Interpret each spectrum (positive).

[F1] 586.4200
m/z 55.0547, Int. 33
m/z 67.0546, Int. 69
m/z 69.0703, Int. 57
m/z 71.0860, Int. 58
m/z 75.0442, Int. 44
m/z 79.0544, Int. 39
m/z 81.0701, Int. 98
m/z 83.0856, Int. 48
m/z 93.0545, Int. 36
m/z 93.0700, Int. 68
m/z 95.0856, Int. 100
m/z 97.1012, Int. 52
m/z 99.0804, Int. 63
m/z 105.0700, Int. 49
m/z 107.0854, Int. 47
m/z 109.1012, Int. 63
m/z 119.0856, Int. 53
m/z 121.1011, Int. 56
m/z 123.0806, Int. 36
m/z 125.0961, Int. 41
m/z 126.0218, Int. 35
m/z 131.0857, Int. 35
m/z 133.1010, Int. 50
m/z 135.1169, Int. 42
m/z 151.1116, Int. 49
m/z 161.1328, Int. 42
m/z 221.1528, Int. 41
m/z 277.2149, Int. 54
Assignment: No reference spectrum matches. Tentative formulas, best first: C32H61NO6P+ (100% of fragment height). Small ions: 161.1328 C12H17+, 135.1169 C10H15+, 131.0857 C10H11+, 119.0856 C9H11+, 109.1012 C8H13+, 107.0854 C8H11+, 105.0700 C8H9+, 97.1012 C7H13+, 95.0856 C7H11+, 93.0700 C7H9+, 93.0545 C3H9O3+, 83.0856 C6H11+, 81.0701 C6H9+, 79.0544 C6H7+, 75.0442 C3H7O2+, 71.0860 C5H11+, 69.0703 C5H9+, 67.0546 C5H7+, 55.0547 C4H7+. RT 307 s.

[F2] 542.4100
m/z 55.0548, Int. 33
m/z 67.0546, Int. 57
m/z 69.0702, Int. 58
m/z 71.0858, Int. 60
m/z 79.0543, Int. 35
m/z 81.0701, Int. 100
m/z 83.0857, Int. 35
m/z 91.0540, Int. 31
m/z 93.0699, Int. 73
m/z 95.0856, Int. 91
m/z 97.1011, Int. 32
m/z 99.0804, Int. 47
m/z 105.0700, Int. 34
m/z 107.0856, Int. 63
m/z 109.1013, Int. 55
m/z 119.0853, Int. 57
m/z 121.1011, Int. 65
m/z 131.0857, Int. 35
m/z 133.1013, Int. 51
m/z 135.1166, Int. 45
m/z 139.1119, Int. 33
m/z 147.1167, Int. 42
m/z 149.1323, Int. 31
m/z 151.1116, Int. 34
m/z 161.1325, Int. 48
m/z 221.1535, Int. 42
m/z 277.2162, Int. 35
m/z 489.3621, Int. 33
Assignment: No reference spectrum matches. No confident formula. Small ions: 161.1325 C12H17+, 149.1323 C11H17+, 147.1167 C11H15+, 135.1166 C10H15+, 131.0857 C10H11+, 119.0853 C9H11+, 109.1013 C8H13+, 107.0856 C8H11+, 105.0700 C8H9+, 97.1011 C7H13+, 95.0856 C7H11+, 93.0699 C7H9+, 91.0540 C7H7+, 83.0857 C6H11+, 81.0701 C6H9+, 79.0543 C6H7+, 71.0858 C5H11+, 69.0702 C5H9+, 67.0546 C5H7+, 55.0548 C4H7+. Possible markers: 91.0540 (benzyl or tropylium). RT 308 s.

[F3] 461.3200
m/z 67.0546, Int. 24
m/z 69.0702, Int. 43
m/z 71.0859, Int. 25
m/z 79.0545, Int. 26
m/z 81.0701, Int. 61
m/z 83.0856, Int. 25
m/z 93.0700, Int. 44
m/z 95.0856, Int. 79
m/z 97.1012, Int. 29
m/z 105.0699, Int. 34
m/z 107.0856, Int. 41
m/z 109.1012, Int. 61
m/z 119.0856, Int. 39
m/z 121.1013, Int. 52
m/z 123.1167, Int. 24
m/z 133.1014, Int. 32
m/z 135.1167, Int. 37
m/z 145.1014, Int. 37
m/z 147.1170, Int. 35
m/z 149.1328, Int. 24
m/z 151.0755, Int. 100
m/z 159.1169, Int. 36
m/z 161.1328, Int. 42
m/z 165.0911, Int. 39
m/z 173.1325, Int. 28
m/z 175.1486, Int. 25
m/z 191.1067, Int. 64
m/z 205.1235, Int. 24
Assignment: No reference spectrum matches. Tentative formulas, best first: C23H45N2O7+ (100% of fragment height). Small ions: 173.1325 C13H17+, 161.1328 C12H17+, 159.1169 C12H15+, 149.1328 C11H17+, 147.1170 C11H15+, 145.1014 C11H13+, 135.1167 C10H15+, 123.1167 C9H15+, 119.0856 C9H11+, 109.1012 C8H13+, 107.0856 C8H11+, 105.0699 C8H9+, 97.1012 C7H13+, 95.0856 C7H11+, 93.0700 C7H9+, 83.0856 C6H11+, 81.0701 C6H9+, 79.0545 C6H7+, 71.0859 C5H11+, 69.0702 C5H9+, 67.0546 C5H7+. RT 309 s.

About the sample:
Organism or sample type: Mus musculus
Acquired on: Q Exactive
Preparation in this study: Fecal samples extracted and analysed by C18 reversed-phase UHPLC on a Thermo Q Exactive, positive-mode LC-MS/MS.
Treatment: sleep disruption
Latitude and longitude as deposited: 42.06 N, 87.67 W
Strain: C57BL/6N
Medium: regular chow diet
Material: feces
Time: before sleep disruption
Method: C18 RP UHPLC, Q Exactive, positive mode
Dataset: ONR MouseStudy
